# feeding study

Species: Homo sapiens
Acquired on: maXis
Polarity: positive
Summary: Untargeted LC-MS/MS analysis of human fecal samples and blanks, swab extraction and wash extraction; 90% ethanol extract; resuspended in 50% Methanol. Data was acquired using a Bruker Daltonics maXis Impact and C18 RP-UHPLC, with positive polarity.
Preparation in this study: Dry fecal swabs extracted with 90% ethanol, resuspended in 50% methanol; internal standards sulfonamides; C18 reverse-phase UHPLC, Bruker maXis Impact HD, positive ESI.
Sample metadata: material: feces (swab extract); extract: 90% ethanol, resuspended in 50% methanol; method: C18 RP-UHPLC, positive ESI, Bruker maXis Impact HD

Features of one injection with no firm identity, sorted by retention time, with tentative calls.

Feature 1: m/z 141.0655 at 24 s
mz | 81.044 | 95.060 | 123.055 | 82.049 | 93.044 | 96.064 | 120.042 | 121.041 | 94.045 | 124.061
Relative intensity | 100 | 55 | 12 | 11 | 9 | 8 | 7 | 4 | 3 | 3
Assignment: [M+H]+ of C6H8N2O2, probably imidazole propionate, O=C(O)CCc1c[nH]cn1. Class: Azoles.
Ranked candidates for C6H8N2O2 [M+H]+: imidazole propionate, O=C(O)CCc1c[nH]cn1 (0.70) | not listed (0.30)
Peak assignments: 123.055: C6H7N2O+ loss of H2O | 95.060: C5H7N2+ loss of CH2O2 | 93.044: C5H5N2+ loss of CH4O2 | 81.044: C4H5N2+ (*Cc1c[nH]cn1)

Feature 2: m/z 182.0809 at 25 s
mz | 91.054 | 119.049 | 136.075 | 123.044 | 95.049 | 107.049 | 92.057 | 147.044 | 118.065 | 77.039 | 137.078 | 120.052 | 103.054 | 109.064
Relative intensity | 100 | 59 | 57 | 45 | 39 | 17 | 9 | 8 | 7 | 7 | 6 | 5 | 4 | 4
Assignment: [M+H]+ of C9H11NO3, probably Tyrosine, NC(Cc1ccc(O)cc1)C(=O)O. Class: Carboxylic acids and derivatives.
Ranked candidates for C9H11NO3 [M+H]+: Tyrosine, NC(Cc1ccc(O)cc1)C(=O)O (0.90) | not listed (0.10)
Peak assignments: 147.044: C9H7O2+ loss of H2O + NH3 | 136.075: C8H10NO+ tyrosine immonium | 123.044: C7H7O2+ loss of C2H5NO | 119.049: C8H7O+ loss of CH5NO2 | 118.065: C8H8N+ loss of CH2O2 + H2O | 107.049: C7H7O+ hydroxybenzyl | 95.049: C6H7O+ (*c1ccc(O)cc1) | 91.054: C7H7+ benzyl/tropylium | 77.039: C6H5+ phenyl

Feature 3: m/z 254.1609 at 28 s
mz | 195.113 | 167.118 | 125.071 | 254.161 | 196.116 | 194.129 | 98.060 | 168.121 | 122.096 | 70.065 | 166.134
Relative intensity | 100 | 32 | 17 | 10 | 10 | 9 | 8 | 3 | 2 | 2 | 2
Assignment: [M+H]+ of C11H19N5O2; a weak lead is Verpacamide A, NC(N)=NCCCC1NC(=O)C2CCCN2C1=O or something close to it. Class: Carboxylic acids and derivatives.
Ranked candidates for C11H19N5O2 [M+H]+: Verpacamide A, NC(N)=NCCCC1NC(=O)C2CCCN2C1=O (0.68) | not listed (0.32)
Peak assignments: 254.161: precursor | 195.113: C10H15N2O2+ loss of CH5N3 | 194.129: C10H16N3O+ loss of CH4N2O | 167.118: C9H15N2O+ loss of C2H5N3O | 125.071: C6H9N2O+ | 98.060: C5H8NO+

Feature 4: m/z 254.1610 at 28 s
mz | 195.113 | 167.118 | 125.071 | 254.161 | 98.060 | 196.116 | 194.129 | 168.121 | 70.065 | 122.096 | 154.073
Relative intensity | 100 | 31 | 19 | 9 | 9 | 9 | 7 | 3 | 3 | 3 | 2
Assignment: [M+H]+ of C11H19N5O2; a weak lead is Verpacamide A, NC(N)=NCCCC1NC(=O)C2CCCN2C1=O or something close to it. Class: Carboxylic acids and derivatives.
Ranked candidates for C11H19N5O2 [M+H]+: Verpacamide A, NC(N)=NCCCC1NC(=O)C2CCCN2C1=O (0.68) | not listed (0.32)
Peak assignments: 254.161: precursor | 195.113: C10H15N2O2+ loss of CH5N3 | 194.129: C10H16N3O+ loss of CH4N2O | 167.118: C9H15N2O+ loss of C2H5N3O | 125.071: C6H9N2O+ | 98.060: C5H8NO+

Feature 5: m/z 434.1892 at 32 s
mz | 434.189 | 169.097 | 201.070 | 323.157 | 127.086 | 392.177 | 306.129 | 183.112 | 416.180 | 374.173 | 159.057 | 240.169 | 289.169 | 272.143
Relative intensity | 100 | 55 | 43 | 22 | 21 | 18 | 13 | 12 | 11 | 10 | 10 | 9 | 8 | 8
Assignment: Likely formula C17H31N5O4S2 ([M+H]+, ion C17H32N5O4S2+). A better scan would help confirm this.
Peak assignments: 434.189: precursor | 416.180: C17H30N5O3S2+ loss of H2O | 392.177: C15H30N5O3S2+ loss of C2H2O | 272.143: C12H22N3O2S+ | 183.112: C9H15N2O2+ | 169.097: C8H13N2O2+ | 127.086: C6H11N2O+

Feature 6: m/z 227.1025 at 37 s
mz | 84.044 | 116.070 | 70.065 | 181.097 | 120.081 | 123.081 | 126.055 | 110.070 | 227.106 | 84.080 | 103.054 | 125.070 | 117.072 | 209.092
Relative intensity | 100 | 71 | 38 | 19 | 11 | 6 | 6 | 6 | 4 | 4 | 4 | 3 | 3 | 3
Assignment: [M+H]+ of C10H14N2O4; a weak lead is PyroGlu-Pro, O=C1CCC(C(=O)N2CCCC2C(=O)O)N1 or something close to it. Class: Carboxylic acids and derivatives.
Ranked candidates: PyroGlu-Pro, O=C1CCC(C(=O)N2CCCC2C(=O)O)N1 as [M+H]+ (0.56) | Glu-Pro, NC(CCC(=O)O)C(=O)N1CCCC1C(=O)O as [M+H-H2O]+ (0.06) | not listed (0.38)
Peak assignments: 181.097: C9H13N2O2+ loss of CH2O2 | 126.055: C6H8NO2+ | 120.081: C8H10N+ | 116.070: C5H10NO2+ | 103.054: C8H7+ | 84.080: C5H10N+ | 84.044: C4H6NO+ | 70.065: C4H8N+

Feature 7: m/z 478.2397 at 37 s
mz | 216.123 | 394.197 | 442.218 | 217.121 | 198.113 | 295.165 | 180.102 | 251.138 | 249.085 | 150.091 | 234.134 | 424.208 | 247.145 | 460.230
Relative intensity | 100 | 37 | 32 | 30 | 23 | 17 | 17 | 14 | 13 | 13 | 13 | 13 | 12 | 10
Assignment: Likely formula C20H35N3O10 ([M+H]+, ion C20H36N3O10+).
Peak assignments: 460.230: C20H34N3O9+ loss of H2O | 442.218: C20H32N3O8+ loss of 2 H2O | 424.208: C20H30N3O7+ loss of 3 H2O | 394.197: C19H28N3O6+ loss of CH8O4 | 295.165: C15H23N2O4+ | 251.138: C13H19N2O3+ | 249.085: C12H13N2O4+ | 234.134: C10H20NO5+ | 217.121: C14H17O2+ | 216.123: C10H18NO4+ | 198.113: C10H16NO3+ | 180.102: C10H14NO2+ | 150.091: C9H12NO+

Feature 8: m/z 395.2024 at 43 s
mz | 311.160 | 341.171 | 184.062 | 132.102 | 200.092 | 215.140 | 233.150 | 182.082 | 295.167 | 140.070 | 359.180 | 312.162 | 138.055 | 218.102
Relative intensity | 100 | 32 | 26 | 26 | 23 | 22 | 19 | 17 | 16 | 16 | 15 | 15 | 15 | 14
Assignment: Likely formula C16H30N2O9 ([M+H]+, ion C16H31N2O9+). Class: Carboxylic acids and derivatives.
Peak assignments: 359.180: C16H27N2O7+ loss of 2 H2O | 341.171: C16H25N2O6+ loss of 3 H2O | 311.160: C15H23N2O5+ loss of CH8O4 | 295.167: C15H23N2O4+ | 233.150: C10H21N2O4+ | 218.102: C9H16NO5+ | 215.140: C10H19N2O3+ | 200.092: C9H14NO4+ | 184.062: C8H10NO4+ | 182.082: C9H12NO3+ | 140.070: C7H10NO2+ | 138.055: C7H8NO2+ | 132.102: C6H14NO2+

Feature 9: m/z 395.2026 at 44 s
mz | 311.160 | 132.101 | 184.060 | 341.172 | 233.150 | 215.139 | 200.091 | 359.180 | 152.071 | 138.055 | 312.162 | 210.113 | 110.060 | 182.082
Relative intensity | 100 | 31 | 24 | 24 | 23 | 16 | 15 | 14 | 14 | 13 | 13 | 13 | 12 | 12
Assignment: Likely formula C16H30N2O9 ([M+H]+, ion C16H31N2O9+). Class: Carboxylic acids and derivatives.
Peak assignments: 359.180: C16H27N2O7+ loss of 2 H2O | 341.172: C16H25N2O6+ loss of 3 H2O | 311.160: C15H23N2O5+ loss of CH8O4 | 233.150: C10H21N2O4+ | 215.139: C10H19N2O3+ | 210.113: C11H16NO3+ | 200.091: C9H14NO4+ | 184.060: C8H10NO4+ | 182.082: C9H12NO3+ | 152.071: C8H10NO2+ | 138.055: C7H8NO2+ | 132.101: C6H14NO2+ | 110.060: C6H8NO+

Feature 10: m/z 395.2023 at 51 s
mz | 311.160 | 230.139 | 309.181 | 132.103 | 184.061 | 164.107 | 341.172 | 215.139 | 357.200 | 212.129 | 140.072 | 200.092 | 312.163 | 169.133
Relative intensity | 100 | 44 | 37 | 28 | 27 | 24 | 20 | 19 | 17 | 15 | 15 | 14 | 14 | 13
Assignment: Likely formula C16H30N2O9 ([M+H]+, ion C16H31N2O9+).
Peak assignments: 341.172: C16H25N2O6+ loss of 3 H2O | 311.160: C15H23N2O5+ loss of CH8O4 | 230.139: C11H20NO4+ | 215.139: C10H19N2O3+ | 212.129: C11H18NO3+ | 200.092: C9H14NO4+ | 184.061: C8H10NO4+ | 169.133: C9H17N2O+ | 164.107: C10H14NO+ | 140.072: C7H10NO2+ | 132.103: C6H14NO2+

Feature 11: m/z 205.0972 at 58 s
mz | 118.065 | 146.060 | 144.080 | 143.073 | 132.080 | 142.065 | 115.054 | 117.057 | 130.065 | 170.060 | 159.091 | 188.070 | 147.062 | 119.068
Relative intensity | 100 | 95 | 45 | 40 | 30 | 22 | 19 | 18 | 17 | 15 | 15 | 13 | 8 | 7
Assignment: [M+H]+ of C11H12N2O2, probably Tryptophan, NC(Cc1c[nH]c2ccccc12)C(=O)O. Class: Indoles and derivatives.
Ranked candidates for C11H12N2O2 [M+H]+: Tryptophan, NC(Cc1c[nH]c2ccccc12)C(=O)O (0.72) | not listed (0.28)
Peak assignments: 188.070: C11H10NO2+ loss of NH3 | 170.060: C11H8NO+ loss of H2O + NH3 | 159.091: C10H11N2+ tryptophan immonium | 146.060: C9H8NO+ loss of C2H5NO | 144.080: C10H10N+ loss of CH3NO2 | 142.065: C10H8N+ loss of CH5NO2 | 132.080: C9H10N+ (*Cc1c[nH]c2ccccc12) | 130.065: C9H8N+ indolylmethyl (quinolinium) | 118.065: C8H8N+ (*c1c[nH]c2ccccc12) | 115.054: C9H7+ loss of C2H6N2O2

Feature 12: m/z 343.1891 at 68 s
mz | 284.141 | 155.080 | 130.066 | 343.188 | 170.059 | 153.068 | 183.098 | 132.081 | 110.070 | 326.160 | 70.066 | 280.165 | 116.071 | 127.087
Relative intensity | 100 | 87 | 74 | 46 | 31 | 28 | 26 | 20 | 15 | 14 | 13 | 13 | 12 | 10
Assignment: [M+H]+ of C17H22N6O2; a weak lead is NC(N)=NCCCC1NC(=O)C(Cc2c[nH]c3ccccc23)NC1=O or something close to it. Class: Indoles and derivatives.
Ranked candidates for C17H22N6O2 [M+H]+: NC(N)=NCCCC1NC(=O)C(Cc2c[nH]c3ccccc23)NC1=O (0.52) | not listed (0.48)
Peak assignments: 343.188: precursor | 326.160: C17H20N5O2+ loss of NH3 | 284.141: C16H18N3O2+ loss of CH5N3 | 183.098: C6H11N6O+ | 170.059: C11H8NO+ | 155.080: C7H11N2O2+ | 132.081: C9H10N+ | 130.066: C9H8N+ | 127.087: C6H11N2O+ | 116.071: C5H10NO2+ | 110.070: C5H8N3+ | 70.066: C4H8N+

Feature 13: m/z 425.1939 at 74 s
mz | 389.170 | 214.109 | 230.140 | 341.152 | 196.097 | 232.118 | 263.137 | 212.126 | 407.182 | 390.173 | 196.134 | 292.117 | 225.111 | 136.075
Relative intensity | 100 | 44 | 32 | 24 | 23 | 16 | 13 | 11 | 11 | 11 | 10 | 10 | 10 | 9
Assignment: Tentative composition C20H29N2O8+.
Ranked candidates for C20H28N2O8 [M+H]+: O=C(O)C(Cc1ccccc1)NC(=O)C1CCCN1CC1(O)OC(CO)C(O)C1O (in silico) (0.09) | O=C(O)C(Cc1ccccc1)NC(=O)C1CCCN1CC(=O)C(O)C(O)C(O)CO (in silico) (0.04) | not listed (0.87)
Peak assignments: 407.182: C20H27N2O7+ loss of H2O | 389.170: C20H25N2O6+ loss of 2 H2O | 341.152: C19H21N2O4+ loss of CH8O4 | 292.117: C15H18NO5+ | 263.137: C14H19N2O3+ | 232.118: C10H18NO5+ | 230.140: C11H20NO4+ | 225.111: C12H17O4+ | 214.109: C10H16NO4+ | 212.126: C11H18NO3+ | 196.134: C11H18NO2+ | 196.097: C10H14NO3+ | 136.075: C8H10NO+

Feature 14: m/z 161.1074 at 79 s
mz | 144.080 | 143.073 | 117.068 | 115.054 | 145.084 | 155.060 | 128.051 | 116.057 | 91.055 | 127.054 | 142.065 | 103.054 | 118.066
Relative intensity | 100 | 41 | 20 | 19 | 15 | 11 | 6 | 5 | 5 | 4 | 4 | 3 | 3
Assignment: [M+H]+ of C10H12N2, probably Tryptamine, NCCc1c[nH]c2ccccc12. Class: Indoles and derivatives.
Ranked candidates for C10H12N2 [M+H]+: Tryptamine, NCCc1c[nH]c2ccccc12 (0.83) | not listed (0.17)
Peak assignments: 144.080: C10H10N+ loss of NH3 | 117.068: C9H9+ loss of CH4N2 | 115.054: C9H7+ loss of CH6N2 | 91.055: C7H7+ loss of C3H6N2

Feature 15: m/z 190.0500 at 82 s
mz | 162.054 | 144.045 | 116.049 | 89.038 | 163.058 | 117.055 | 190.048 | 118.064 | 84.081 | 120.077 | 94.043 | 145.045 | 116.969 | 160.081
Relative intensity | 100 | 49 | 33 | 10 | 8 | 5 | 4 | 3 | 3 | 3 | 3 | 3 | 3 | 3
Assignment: [M+H]+ of C10H7NO3, probably Kynurenic acid, O=C(O)c1cc(=O)c2ccccc2[nH]1. Class: Quinolines and derivatives.
Ranked candidates for C10H7NO3 [M+H]+: Kynurenic acid, O=C(O)c1cc(=O)c2ccccc2[nH]1 (0.78) | 8-hydroxy-2-quinolinecarboxylic acid, O=C(O)c1ccc2cccc(O)c2n1 (0.05) | not listed (0.17)
Peak assignments: 190.048: precursor | 162.054: C9H8NO2+ loss of CO | 144.045: C9H6NO+ loss of CH2O2 | 116.049: C8H6N+ loss of C2H2O3 | 89.038: C7H5+

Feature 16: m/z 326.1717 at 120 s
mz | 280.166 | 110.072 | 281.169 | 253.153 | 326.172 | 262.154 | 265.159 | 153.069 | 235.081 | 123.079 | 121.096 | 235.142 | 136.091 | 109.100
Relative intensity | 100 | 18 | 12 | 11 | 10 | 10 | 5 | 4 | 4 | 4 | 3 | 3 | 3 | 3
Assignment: Likely formula C15H23N3O5 ([M+H]+, ion C15H24N3O5+). Class: Carboxylic acids and derivatives.
Ranked candidates for C15H23N3O5 [M+H]+: O=C(O)CCCCCCCC(=O)NC(Cc1cnc[nH]1)C(=O)O (in silico) (0.20) | not listed (0.80)
Peak assignments: 326.172: precursor | 280.166: C14H22N3O3+ loss of CH2O2 | 262.154: C14H20N3O2+ loss of CH2O2 + H2O | 253.153: C13H21N2O3+ loss of C2H3NO2 | 110.072: C5H8N3+

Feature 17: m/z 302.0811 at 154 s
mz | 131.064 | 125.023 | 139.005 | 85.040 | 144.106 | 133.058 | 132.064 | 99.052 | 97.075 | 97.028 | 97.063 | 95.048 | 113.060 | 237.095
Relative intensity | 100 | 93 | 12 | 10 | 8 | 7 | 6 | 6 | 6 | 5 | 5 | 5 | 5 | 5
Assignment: [M+H]+ of C11H15N3O5S, probably CNC(=C[N+](=O)[O-])NCCSCc1ccc(C(=O)O)o1. Class: Furans.
Ranked candidates for C11H15N3O5S [M+H]+: CNC(=C[N+](=O)[O-])NCCSCc1ccc(C(=O)O)o1 (0.72) | not listed (0.28)
Peak assignments: 139.005: C3H7O4S+ | 132.064: C5H10NO3+ | 131.064: C5H11N2S+ | 125.023: C6H5O3+ (*Cc1ccc(C(=O)O)o1) | 113.060: C6H9O2+ | 97.075: C5H9N2+ | 97.028: C5H5O2+ | 85.040: C3H5N2O+

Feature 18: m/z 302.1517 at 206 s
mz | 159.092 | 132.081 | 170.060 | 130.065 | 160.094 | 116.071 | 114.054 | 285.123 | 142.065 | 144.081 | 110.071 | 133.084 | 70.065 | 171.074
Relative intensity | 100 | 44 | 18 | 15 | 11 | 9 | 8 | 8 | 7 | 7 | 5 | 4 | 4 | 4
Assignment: [M+H]+ of C16H19N3O3; a weak lead is trp-pro, NC(Cc1c[nH]c2ccccc12)C(=O)N1CCCC1C(=O)O or something close to it. A better scan would help confirm this.
Ranked candidates for C16H19N3O3 [M+H]+: trp-pro, NC(Cc1c[nH]c2ccccc12)C(=O)N1CCCC1C(=O)O (0.58) | not listed (0.42)
Peak assignments: 285.123: C16H17N2O3+ loss of NH3 | 170.060: C11H8NO+ | 159.092: C10H11N2+ | 144.081: C10H10N+ | 142.065: C10H8N+ | 132.081: C9H10N+ | 130.065: C9H8N+ | 116.071: C5H10NO2+ | 114.054: C5H8NO2+ | 110.071: C5H8N3+

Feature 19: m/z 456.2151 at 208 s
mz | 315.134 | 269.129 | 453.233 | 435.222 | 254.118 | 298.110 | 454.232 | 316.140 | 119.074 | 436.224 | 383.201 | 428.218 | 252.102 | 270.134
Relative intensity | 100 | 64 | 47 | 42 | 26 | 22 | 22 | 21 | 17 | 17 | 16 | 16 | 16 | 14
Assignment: [M+H]+ of C24H29N3O6; a weak lead is Renieramide, CC(C)CC1NC(=O)C(N)Cc2ccc(O)c(c2)Oc2ccc(cc2)CC(C(=O)O)NC1=O or something close to it. Class: Carboxylic acids and derivatives.
Ranked candidates for C24H29N3O6 [M+H]+: Renieramide, CC(C)CC1NC(=O)C(N)Cc2ccc(O)c(c2)Oc2ccc(cc2)CC(C(=O)O)NC1=O (0.34) | CCC(C)C1NC(=O)C(N)Cc2ccc(O)c(c2)Oc2ccc(cc2)CC(C(=O)O)NC1=O (in silico) (0.07) | not listed (0.59)
Peak assignments: 428.218: C23H30N3O5+ loss of CO | 298.110: C17H16NO4+ | 254.118: C16H16NO2+ | 252.102: C16H14NO2+

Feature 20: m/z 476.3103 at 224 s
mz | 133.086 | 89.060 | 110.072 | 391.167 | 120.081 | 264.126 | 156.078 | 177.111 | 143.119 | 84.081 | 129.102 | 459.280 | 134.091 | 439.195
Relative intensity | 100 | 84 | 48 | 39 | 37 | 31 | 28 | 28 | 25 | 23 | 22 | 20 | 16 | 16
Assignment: Tentative composition C20H46NO11+. A better scan would help confirm this.
Peak assignments: 459.280: C20H43O11+ loss of NH3 | 177.111: C8H17O4+ | 133.086: C6H13O3+ | 89.060: C4H9O2+

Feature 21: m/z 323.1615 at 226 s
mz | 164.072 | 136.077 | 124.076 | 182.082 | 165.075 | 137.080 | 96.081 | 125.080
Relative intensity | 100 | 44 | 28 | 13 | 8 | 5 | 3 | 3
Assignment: Tentative composition C16H23N2O5+.
Peak assignments: 182.082: C9H12NO3+ | 164.072: C9H10NO2+ | 136.077: C8H10NO+ | 124.076: C7H10NO+

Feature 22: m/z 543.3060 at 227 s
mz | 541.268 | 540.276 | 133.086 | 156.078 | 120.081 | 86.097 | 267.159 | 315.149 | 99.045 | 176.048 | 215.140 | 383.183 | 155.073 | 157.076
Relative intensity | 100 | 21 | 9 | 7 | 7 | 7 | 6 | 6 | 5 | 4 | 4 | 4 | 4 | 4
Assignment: Tentative composition C24H47O13+. A better scan would help confirm this. Much of the strong signal is not assigned to this ion.

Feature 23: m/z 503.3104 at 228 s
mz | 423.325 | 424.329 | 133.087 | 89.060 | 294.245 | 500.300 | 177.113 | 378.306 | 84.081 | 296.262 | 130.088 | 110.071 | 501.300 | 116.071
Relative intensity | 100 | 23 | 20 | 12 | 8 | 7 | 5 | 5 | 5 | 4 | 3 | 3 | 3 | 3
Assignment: Tentative composition C22H47O12+. A better scan would help confirm this. Much of the strong signal is not assigned to this ion.

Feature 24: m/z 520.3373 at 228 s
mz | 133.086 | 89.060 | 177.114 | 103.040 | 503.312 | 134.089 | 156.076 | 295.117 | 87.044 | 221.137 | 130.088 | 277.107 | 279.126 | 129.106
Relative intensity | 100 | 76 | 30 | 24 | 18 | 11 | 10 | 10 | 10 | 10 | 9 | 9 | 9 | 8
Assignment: [M+NH4]+ of C22H46O12, probably undecaethylene glycol, OCCOCCOCCOCCOCCOCCOCCOCCOCCOCCOCCO. Class: Organooxygen compounds.
Ranked candidates for C22H46O12 [M+NH4]+: undecaethylene glycol, OCCOCCOCCOCCOCCOCCOCCOCCOCCOCCOCCO (0.85) | not listed (0.15)
Peak assignments: 277.107: C15H17O5+ | 221.137: C10H21O5+ (*CCOCCOCCOCCOCCO) | 177.114: C8H17O4+ (*CCOCCOCCOCCO) | 133.086: C6H13O3+ (*CCOCCOCCO) | 103.040: C4H7O3+ | 89.060: C4H9O2+ (*CCOCCO) | 87.044: C4H7O2+

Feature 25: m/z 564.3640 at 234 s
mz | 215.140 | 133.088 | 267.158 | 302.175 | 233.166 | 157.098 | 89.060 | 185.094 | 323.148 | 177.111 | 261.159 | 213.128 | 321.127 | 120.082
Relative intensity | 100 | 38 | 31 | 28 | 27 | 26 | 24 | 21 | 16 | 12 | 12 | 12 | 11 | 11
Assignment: Tentative composition C24H54NO13+. A better scan would help confirm this.

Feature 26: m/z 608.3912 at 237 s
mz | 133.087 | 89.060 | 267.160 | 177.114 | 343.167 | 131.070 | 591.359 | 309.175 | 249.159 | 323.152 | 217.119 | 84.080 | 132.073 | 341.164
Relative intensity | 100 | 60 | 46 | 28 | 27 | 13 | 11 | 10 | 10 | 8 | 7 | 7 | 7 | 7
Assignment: Tentative composition C26H58NO14+. Class: Organooxygen compounds.
Peak assignments: 591.359: C26H55O14+ loss of NH3 | 267.160: C15H23O4+ | 133.087: C6H13O3+ | 131.070: C6H11O3+ | 89.060: C4H9O2+

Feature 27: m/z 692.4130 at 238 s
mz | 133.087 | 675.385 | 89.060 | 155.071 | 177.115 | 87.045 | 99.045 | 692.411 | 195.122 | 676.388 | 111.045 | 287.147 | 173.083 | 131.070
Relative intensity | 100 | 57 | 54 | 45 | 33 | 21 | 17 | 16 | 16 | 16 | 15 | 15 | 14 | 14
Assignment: Ion formula C30H62NO16+; adduct and structure open. A better scan would help confirm this.
Peak assignments: 692.411: precursor | 675.385: C30H59O16+ loss of NH3 | 287.147: C14H23O6+ | 195.122: C8H19O5+ | 155.071: C8H11O3+ | 133.087: C6H13O3+ | 131.070: C6H11O3+ | 111.045: C6H7O2+ | 99.045: C5H7O2+ | 89.060: C4H9O2+ | 87.045: C4H7O2+

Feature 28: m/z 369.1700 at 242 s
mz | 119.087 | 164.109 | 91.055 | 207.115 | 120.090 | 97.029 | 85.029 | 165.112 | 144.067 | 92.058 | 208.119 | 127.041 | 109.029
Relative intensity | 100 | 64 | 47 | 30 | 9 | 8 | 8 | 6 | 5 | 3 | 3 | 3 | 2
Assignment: [M+H]+ of C17H24N2O7, probably CCC(C(=O)NC(=O)NC1OC(CO)C(O)C(O)C1O)c1ccccc1. Class: Benzene and substituted derivatives.
Ranked candidates for C17H24N2O7 [M+H]+: CCC(C(=O)NC(=O)NC1OC(CO)C(O)C(O)C1O)c1ccccc1 (0.77) | not listed (0.23)
Peak assignments: 164.109: C10H14NO+ (*NC(=O)C(CC)c1ccccc1) | 144.067: C6H10NO3+ | 119.087: C9H11+ (*C(CC)c1ccccc1) | 97.029: C5H5O2+ | 91.055: C7H7+ benzyl/tropylium | 85.029: C4H5O2+

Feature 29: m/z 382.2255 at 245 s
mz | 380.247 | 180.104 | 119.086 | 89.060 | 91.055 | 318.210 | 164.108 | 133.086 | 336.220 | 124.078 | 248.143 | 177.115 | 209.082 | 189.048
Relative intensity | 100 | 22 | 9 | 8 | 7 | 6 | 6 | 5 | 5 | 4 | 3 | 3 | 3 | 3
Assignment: Tentative composition C20H32NO6+. A better scan would help confirm this. Much of the strong signal is not assigned to this ion.
